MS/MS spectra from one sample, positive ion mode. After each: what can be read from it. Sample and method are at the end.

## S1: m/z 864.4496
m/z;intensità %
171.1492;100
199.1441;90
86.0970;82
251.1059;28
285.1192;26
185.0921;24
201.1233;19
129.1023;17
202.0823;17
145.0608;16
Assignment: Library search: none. No formula scored well. Fragments with one fitting formula: 171.1492 C9H19N2O+, 145.0608 C5H9N2O3+, 129.1023 C6H13N2O+, 86.0970 C5H12N+. Elutes at 4.0 min.

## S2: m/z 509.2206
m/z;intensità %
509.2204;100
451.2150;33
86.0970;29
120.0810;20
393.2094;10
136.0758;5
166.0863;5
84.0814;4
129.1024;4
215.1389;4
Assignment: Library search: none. No formula scored well. Fragments with one fitting formula: 136.0758 C8H10NO+, 129.1024 C6H13N2O+, 120.0810 C8H10N+, 86.0970 C5H12N+, 84.0814 C5H10N+. Elutes at 4.0 min.

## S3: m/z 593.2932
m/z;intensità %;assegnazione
120.0810;100;C8H10N+
86.0970;84;C5H12N+
276.1342;71;C14H18N3O3+
219.1129;52;C12H15N2O2+
143.1179;46;C7H15N2O+
191.1178;37;C11H15N2O+
361.2233;35;
205.0817;27;C7H13N2O5+
129.1024;24;C6H13N2O+
84.0814;17;C5H10N+
Assignment: Ion formula probably C27H41N6O9+. Confidence 0.52. Elutes at 4.1 min.

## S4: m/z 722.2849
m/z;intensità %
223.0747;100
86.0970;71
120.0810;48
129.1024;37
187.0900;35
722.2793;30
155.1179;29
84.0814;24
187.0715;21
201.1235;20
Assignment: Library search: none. No formula scored well. Fragments with one fitting formula: 155.1179 C8H15N2O+, 129.1024 C6H13N2O+, 120.0810 C8H10N+, 86.0970 C5H12N+, 84.0814 C5H10N+. Elutes at 4.1 min.

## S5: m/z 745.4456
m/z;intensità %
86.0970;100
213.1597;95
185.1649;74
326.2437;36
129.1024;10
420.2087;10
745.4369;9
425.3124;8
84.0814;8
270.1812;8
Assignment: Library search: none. No formula scored well. Fragments with one fitting formula: 129.1024 C6H13N2O+, 86.0970 C5H12N+, 84.0814 C5H10N+. Elutes at 4.2 min.

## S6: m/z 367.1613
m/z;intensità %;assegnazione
322.1396;100;C15H20N3O5+ (loss of CH3NO)
367.1614;61;precursor
188.0818;25;C10H10N3O+ (loss of C6H13NO5)
86.0969;11;C5H12N+
278.1498;9;C14H20N3O3+ (loss of C2H3NO3)
162.1025;8;C9H12N3+
120.0809;4;C8H10N+
84.0813;2;
129.1023;2;
304.1290;2;
Assignment: Ion formula probably C16H23N4O6+. Confidence 0.76. Elutes at 4.2 min.

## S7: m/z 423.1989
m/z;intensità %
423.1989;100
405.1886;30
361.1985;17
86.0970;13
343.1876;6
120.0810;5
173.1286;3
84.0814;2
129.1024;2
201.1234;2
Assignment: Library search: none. Candidate ion formulas, none certain: C18H27N6O6+ (score 0.21, explains 98%). Losses from the precursor: H2O to 405.1886. Fragments with one fitting formula: 173.1286 C8H17N2O2+, 129.1024 C6H13N2O+, 120.0810 C8H10N+, 86.0970 C5H12N+, 84.0814 C5H10N+. Elutes at 4.5 min.

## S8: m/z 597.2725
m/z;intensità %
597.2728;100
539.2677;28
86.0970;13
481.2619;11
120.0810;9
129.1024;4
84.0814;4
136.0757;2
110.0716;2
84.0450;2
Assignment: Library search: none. Candidate ion formulas, none certain: C32H42N2O7P+ (score 0.15, explains 92%). Fragments with one fitting formula: 136.0757 C8H10NO+, 129.1024 C6H13N2O+, 120.0810 C8H10N+, 110.0716 C5H8N3+, 86.0970 C5H12N+, 84.0814 C5H10N+, 84.0450 C4H6NO+. Elutes at 4.5 min.

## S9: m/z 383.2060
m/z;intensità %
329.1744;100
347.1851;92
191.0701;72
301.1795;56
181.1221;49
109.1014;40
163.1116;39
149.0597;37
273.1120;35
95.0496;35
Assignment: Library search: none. No formula scored well. Losses from the precursor: 2 H2O to 347.1851, 3 H2O to 329.1744. Fragments with one fitting formula: 163.1116 C11H15O+, 109.1014 C8H13+, 95.0496 C6H7O+. Elutes at 4.5 min.

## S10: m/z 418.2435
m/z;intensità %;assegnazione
347.1848;100;C20H27O5+ (loss of H9NO3)
329.1742;66;C20H25O4+ (loss of H11NO4)
301.1793;36;C19H25O3+ (loss of CH11NO5)
181.1220;30;C11H17O2+
163.1115;22;C11H15O+
287.1636;15;C18H23O3+ (loss of C2H13NO5)
311.1636;15;
191.0700;14;C11H11O3+
283.1686;13;C19H23O2+ (loss of CH13NO6)
319.1898;12;C19H27O4+ (loss of CH9NO4)
Assignment: Ion formula probably C20H36NO8+. Confidence 0.62. Elutes at 4.5 min.

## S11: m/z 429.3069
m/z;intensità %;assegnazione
86.0970;100;C5H12N+
199.1805;35;C11H23N2O+
227.1753;24;C12H23N2O2+
203.1390;23;C9H19N2O3+
171.1492;9;C9H19N2O+
199.1441;8;C10H19N2O2+
116.0709;7;C5H10NO2+
231.1702;6;C11H23N2O3+ (loss of C10H18N2O2)
229.1545;5;C11H21N2O3+
316.1871;5;C14H26N3O5+ (loss of C7H15N)
Assignment: Likely formula C21H40N4O5 ([M+H]+, ion C21H41N4O5+). Confidence 0.90. Elutes at 4.5 min.

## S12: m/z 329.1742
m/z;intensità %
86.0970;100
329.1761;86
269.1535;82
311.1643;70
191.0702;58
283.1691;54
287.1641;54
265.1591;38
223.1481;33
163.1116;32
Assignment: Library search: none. No formula scored well. Losses from the precursor: H2O to 311.1643, C2H2O to 287.1641, CH2O2 to 283.1691, C2H4O2 to 269.1535. Fragments with one fitting formula: 163.1116 C11H15O+, 86.0970 C5H12N+. Elutes at 4.5 min.

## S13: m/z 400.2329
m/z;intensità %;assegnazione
347.1852;100;C20H27O5+ (loss of 2 H2O + NH3)
329.1745;76;C20H25O4+ (loss of H9NO3)
301.1796;44;C19H25O3+ (loss of CH9NO4)
86.0969;41;
163.1116;20;C11H15O+
287.1633;18;
319.1899;16;C19H27O4+ (loss of CH7NO3)
311.1638;15;C20H23O3+ (loss of H11NO4)
191.0701;12;C11H11O3+
163.0753;12;C10H11O2+
Assignment: Ion formula probably C20H34NO7+. Confidence 0.82. Elutes at 4.5 min.

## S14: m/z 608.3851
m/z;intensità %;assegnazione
89.0603;100;C4H9O2+
133.0861;63;C6H13O3+
86.0970;19;
177.1123;15;C8H17O4+
87.0446;14;C4H7O2+
120.0810;9;
184.0733;6;
608.3776;5;
216.0802;5;C16H10N+
131.0704;4;C6H11O3+
Assignment: Tentatively HO-PEG13-OH, OCCOCCOCCOCCOCCOCCOCCOCCOCCOCCOCCOCCOCCO (C26H54O14, [M+NH4]+). Class: Organooxygen compounds. Confidence 0.51. Elutes at 4.5 min.
Candidates for C26H54O14 [M+NH4]+, with the chance of each: 0.51 HO-PEG13-OH, OCCOCCOCCOCCOCCOCCOCCOCCOCCOCCOCCOCCOCCO; 0.49 something else

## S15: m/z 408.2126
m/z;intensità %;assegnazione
86.0970;100;C5H12N+
215.1390;48;C10H19N2O3+ (loss of C10H11NO3)
120.0810;42;C8H10N+
136.0757;39;C8H10NO+
166.0863;31;C9H12NO2+
249.1597;18;C14H21N2O2+ (loss of C6H9NO4)
243.1338;18;C11H19N2O4+ (loss of C9H11NO2)
197.1286;16;C10H17N2O2+
84.0450;13;C4H6NO+
102.0554;10;C4H8NO2+
Assignment: Likely formula C20H29N3O6 ([M+H]+, ion C20H30N3O6+). Confidence 0.99. Elutes at 4.6 min.
Candidates for C20H29N3O6 [M+H]+, with the chance of each: 0.08 Glu-Leu-Phe, CC(C)CC(NC(=O)C(N)CCC(=O)O)C(=O)NC(Cc1ccccc1)C(=O)O; 0.03 Glu-Ile-Phe, CCC(C)C(NC(=O)C(N)CCC(=O)O)C(=O)NC(Cc1ccccc1)C(=O)O; 0.89 something else

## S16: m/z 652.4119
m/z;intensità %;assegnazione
89.0603;100;C4H9O2+ (piece *CCOCCO)
133.0860;65;C6H13O3+ (piece *CCOCCOCCO)
86.0970;17;
87.0446;16;C4H7O2+
177.1123;15;C8H17O4+ (piece *CCOCCOCCOCCO)
120.0810;9;
184.0735;7;
104.1074;5;
136.0758;4;
131.0704;4;C6H11O3+
Assignment: [M+NH4]+ of C28H58O15, probably HO-PEG14-OH, OCCOCCOCCOCCOCCOCCOCCOCCOCCOCCOCCOCCOCCOCCO. Confidence 0.83. Elutes at 4.7 min.
Candidates for C28H58O15 [M+NH4]+, with the chance of each: 0.83 HO-PEG14-OH, OCCOCCOCCOCCOCCOCCOCCOCCOCCOCCOCCOCCOCCOCCO; 0.17 something else

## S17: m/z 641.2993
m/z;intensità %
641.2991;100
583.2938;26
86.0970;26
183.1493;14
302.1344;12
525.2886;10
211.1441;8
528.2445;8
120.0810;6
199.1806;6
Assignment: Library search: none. No formula scored well. Fragments with one fitting formula: 120.0810 C8H10N+, 86.0970 C5H12N+. Elutes at 4.8 min.

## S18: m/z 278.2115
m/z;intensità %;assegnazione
278.2114;100;precursor
91.0547;46;C7H7+ (loss of C10H21NO2)
186.1489;25;C10H20NO2+ (loss of C7H8)
119.0858;6;C9H11+ (loss of C8H17NO2)
260.0605;4;
87.0446;4;C4H7O2+ (loss of C13H21N)
232.0650;3;
88.0479;2;
122.0603;1;
86.0970;1;
Assignment: Likely formula C17H28NO2 ([M]+, ion C17H28NO2+). Confidence 0.87. Elutes at 4.8 min.
Candidates, with the chance of each: 0.18 C[N+](C)(CCCCCCCC(=O)O)Cc1ccccc1 as [M]+ (in silico); 0.04 10-(benzylamino)decanoic acid, O=C(O)CCCCCCCCCNCc1ccccc1 as [M+H]+; 0.78 something else

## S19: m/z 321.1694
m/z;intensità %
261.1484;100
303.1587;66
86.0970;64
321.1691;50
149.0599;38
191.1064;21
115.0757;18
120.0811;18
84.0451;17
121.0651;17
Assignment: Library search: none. No formula scored well. Losses from the precursor: H2O to 303.1587, C2H4O2 to 261.1484. Fragments with one fitting formula: 121.0651 C8H9O+, 120.0811 C8H10N+, 115.0757 C6H11O2+, 86.0970 C5H12N+. Elutes at 4.9 min.

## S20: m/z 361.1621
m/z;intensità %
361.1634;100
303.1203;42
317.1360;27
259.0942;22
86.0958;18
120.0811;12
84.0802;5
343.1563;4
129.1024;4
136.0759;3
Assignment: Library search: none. No formula scored well. Fragments with one fitting formula: 136.0759 C8H10NO+, 129.1024 C6H13N2O+, 120.0811 C8H10N+. Elutes at 4.9 min.

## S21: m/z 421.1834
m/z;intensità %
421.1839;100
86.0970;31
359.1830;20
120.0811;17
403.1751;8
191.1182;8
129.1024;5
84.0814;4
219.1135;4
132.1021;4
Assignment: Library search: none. No formula scored well. Fragments with one fitting formula: 132.1021 C6H14NO2+, 129.1024 C6H13N2O+, 120.0811 C8H10N+, 86.0970 C5H12N+, 84.0814 C5H10N+. Elutes at 4.9 min.

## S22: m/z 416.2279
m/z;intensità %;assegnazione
109.1015;100;C8H13+
86.0970;60;
301.1797;40;C19H25O3+ (loss of CH9NO5)
319.1903;32;C19H27O4+ (loss of CH7NO4)
87.1002;12;
175.1117;9;C12H15O+
101.0602;8;C5H9O2+
120.0810;7;
129.1024;7;
129.0548;6;C6H9O3+
Assignment: Ion formula probably C20H34NO8+. Confidence 0.82. Elutes at 4.9 min.

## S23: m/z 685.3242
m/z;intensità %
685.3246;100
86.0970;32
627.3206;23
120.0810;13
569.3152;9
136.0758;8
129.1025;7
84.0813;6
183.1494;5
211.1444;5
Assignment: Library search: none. Candidate ion formulas, none certain: C26H49N6O15+ (score 0.29, explains 100%). Fragments with one fitting formula: 136.0758 C8H10NO+, 129.1025 C6H13N2O+, 120.0810 C8H10N+, 86.0970 C5H12N+, 84.0813 C5H10N+. Elutes at 4.9 min.

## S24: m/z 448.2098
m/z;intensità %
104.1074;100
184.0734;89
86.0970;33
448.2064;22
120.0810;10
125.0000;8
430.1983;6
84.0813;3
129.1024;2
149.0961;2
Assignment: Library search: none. No formula scored well. Fragments with one fitting formula: 120.0810 C8H10N+, 104.1074 C5H14NO+, 86.0970 C5H12N+. Elutes at 4.9 min.

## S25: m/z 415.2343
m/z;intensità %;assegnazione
86.0970;100;C5H12N+
302.1499;56;C16H20N3O3+ (loss of C6H11NO)
183.1492;14;C10H19N2O+
188.0706;13;C11H10NO2+
199.1805;13;C11H23N2O+
415.2347;12;precursor
211.1442;12;C11H19N2O2+
205.0973;11;C11H13N2O2+
143.1180;9;C7H15N2O+
171.1128;6;C8H15N2O2+
Assignment: [M+H]+ of C22H30N4O4; a weak lead is CC(C)CC(N)C(=O)N1CCCC1C(=O)NC(Cc1c[nH]c2ccccc12)C(=O)O or something close to it. Confidence 0.52. Elutes at 5.0 min.
Candidates for C22H30N4O4 [M+H]+, with the chance of each: 0.25 CC(C)CC(N)C(=O)N1CCCC1C(=O)NC(Cc1c[nH]c2ccccc12)C(=O)O; 0.18 CCC(C)C(N)C(=O)N1CCCC1C(=O)NC(Cc1c[nH]c2ccccc12)C(=O)O; 0.57 something else

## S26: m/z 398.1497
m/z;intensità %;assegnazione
266.1069;100;C11H16N5OS+ (piece *n1cnc2c(NCC=C(C)CO)nc(SC)nc21)
182.0496;57;C6H8N5S+
398.1487;25;precursor
248.0965;14;C11H14N5S+ (loss of C5H10O5)
187.0965;6;C9H15O4+
231.0700;6;C11H11N4S+ (loss of C5H13NO5)
86.0970;5;C5H12N+
120.0810;4;C8H10N+
Assignment: [M+H]+ of C16H23N5O5S, probably 2-Methylthioribosyl-trans-zeatin, CSc1nc(NCC=C(C)CO)c2ncn(C3OC(CO)C(O)C3O)c2n1. Confidence 0.70. Elutes at 5.0 min.
Candidates for C16H23N5O5S [M+H]+, with the chance of each: 0.70 2-Methylthioribosyl-trans-zeatin, CSc1nc(NCC=C(C)CO)c2ncn(C3OC(CO)C(O)C3O)c2n1; 0.30 something else

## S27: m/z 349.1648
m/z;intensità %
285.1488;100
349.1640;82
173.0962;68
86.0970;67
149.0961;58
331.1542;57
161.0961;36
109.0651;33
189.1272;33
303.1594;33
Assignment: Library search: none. No formula scored well. Losses from the precursor: H2O to 331.1542, CH2O2 to 303.1594, CH2O2 + H2O to 285.1488. Fragments with one fitting formula: 149.0961 C10H13O+, 109.0651 C7H9O+, 86.0970 C5H12N+. Elutes at 5.0 min.

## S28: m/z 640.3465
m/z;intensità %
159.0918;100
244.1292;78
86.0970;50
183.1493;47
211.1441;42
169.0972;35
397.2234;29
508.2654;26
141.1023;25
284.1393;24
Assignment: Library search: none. No formula scored well. Fragments with one fitting formula: 169.0972 C8H13N2O2+, 159.0918 C10H11N2+, 141.1023 C7H13N2O+, 86.0970 C5H12N+. Elutes at 5.1 min.

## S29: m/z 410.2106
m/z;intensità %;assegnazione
217.1370;100;C10H21N2OS+ (loss of C10H11NO3)
169.1336;87;C9H17N2O+
86.0970;78;C5H12N+
104.0533;36;C4H10NS+
120.0810;30;C8H10N+
172.1155;23;C9H18NS+
245.1319;22;
124.1123;13;C8H14N+
166.0862;12;C9H12NO2+
297.1268;10;C14H21N2O3S+ (loss of C6H11NO)
Assignment: [M+H]+ of C20H31N3O4S; a weak lead is Ile-Met-Phe, CCC(C)C(N)C(=O)NC(CCSC)C(=O)NC(Cc1ccccc1)C(=O)O or something close to it. Confidence 0.52. Elutes at 5.1 min.
Candidates for C20H31N3O4S [M+H]+, with the chance of each: 0.12 Ile-Met-Phe, CCC(C)C(N)C(=O)NC(CCSC)C(=O)NC(Cc1ccccc1)C(=O)O; 0.07 Leu-Met-Phe, CSCCC(NC(=O)C(N)CC(C)C)C(=O)NC(Cc1ccccc1)C(=O)O; 0.81 something else

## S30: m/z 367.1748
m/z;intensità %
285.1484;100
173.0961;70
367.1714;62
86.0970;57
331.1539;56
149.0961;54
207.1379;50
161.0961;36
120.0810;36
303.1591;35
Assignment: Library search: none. No formula scored well. Losses from the precursor: 2 H2O to 331.1539, CH2O2 + H2O to 303.1591. Fragments with one fitting formula: 149.0961 C10H13O+, 120.0810 C8H10N+, 86.0970 C5H12N+. Elutes at 5.1 min.

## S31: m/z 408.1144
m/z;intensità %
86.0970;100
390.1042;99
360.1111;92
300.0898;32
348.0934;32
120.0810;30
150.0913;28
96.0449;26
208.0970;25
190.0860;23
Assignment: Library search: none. Candidate ion formulas, none certain: C16H26NO7S2+ (score 0.85, explains 100%). The first would be C16H25NO7S2 as [M+H]+. Under C16H26NO7S2+: fragments: 390.1042 C16H24NO6S2+, 360.1111 C15H22NO7S+, 348.0934 C14H22NO5S2+, 300.0898 C13H18NO5S+, 208.0970 C11H14NO3+, 190.0860 C11H12NO2+, 150.0913 C9H12NO+, 120.0810 C8H10N+, 96.0449 C5H6NO+, 86.0970 C5H12N+. Losses from the precursor: H2O to 390.1042, CH4S to 360.1111, C2H4O2 to 348.0934. Elutes at 5.1 min.

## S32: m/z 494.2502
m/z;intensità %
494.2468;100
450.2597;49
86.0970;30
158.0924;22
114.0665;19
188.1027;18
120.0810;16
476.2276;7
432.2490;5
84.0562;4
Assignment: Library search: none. No formula scored well. Fragments with one fitting formula: 158.0924 C6H12N3O2+, 120.0810 C8H10N+, 114.0665 C4H8N3O+, 86.0970 C5H12N+, 84.0562 C3H6N3+. Elutes at 5.1 min.

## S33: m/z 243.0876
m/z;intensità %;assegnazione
243.0875;100;precursor
172.0868;17;C10H10N3+ (loss of C2HNO2)
216.0767;17;C11H10N3O2+ (loss of HCN)
200.0816;3;C11H10N3O+ (loss of HNCO)
198.0659;3;C11H8N3O+ (loss of CH3NO)
179.1068;2;
218.0923;1;
174.1026;1;
207.1376;1;
197.1171;1;
Assignment: [M+H]+ of C12H10N4O2; probably lumichrome, Cc1cc2nc3[nH]c(=O)[nH]c(=O)c3nc2cc1C or a near isomer. Confidence 0.87. Elutes at 5.2 min.

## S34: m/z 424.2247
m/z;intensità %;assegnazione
424.2250;100;precursor
406.2143;90;C23H33ClNO3+ (loss of H2O)
234.1487;81;C14H20NO2+ (loss of C9H15ClO2)
152.0706;57;C8H10NO2+
126.0551;38;C6H8NO2+
188.1433;16;C13H18N+
388.2040;14;C23H31ClNO2+ (loss of 2 H2O)
86.0969;12;C5H12N+
216.1382;11;C14H18NO+
95.0860;9;C7H11+
Assignment: Likely formula C23H34ClNO4 ([M+H]+, ion C23H35ClNO4+). Confidence 0.88. Elutes at 5.2 min.

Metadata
Organism listed for the study: Lingulodinium
Acquired on: Q Exactive
Run details: method: positive mode; setting: coastal pier, red tide bloom; material: seawater dissolved organic matter (PPL extracted)
Project: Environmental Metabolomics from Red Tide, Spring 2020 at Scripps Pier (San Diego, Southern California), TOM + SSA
